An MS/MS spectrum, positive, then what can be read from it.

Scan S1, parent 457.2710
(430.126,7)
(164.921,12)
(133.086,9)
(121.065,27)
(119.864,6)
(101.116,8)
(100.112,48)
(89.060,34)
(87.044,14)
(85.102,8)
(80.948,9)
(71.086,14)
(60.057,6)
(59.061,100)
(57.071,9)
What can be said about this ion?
Ion formula C26H42KO4+; adduct and structure open. Another ion of the same compound would help confirm this. Much of the strong signal is not assigned to this ion. It comes off at 1856 s.

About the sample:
Study organism: Water
Method: in-house method, reversed-phase LC-HRMS
Material: river water passive sampler extract
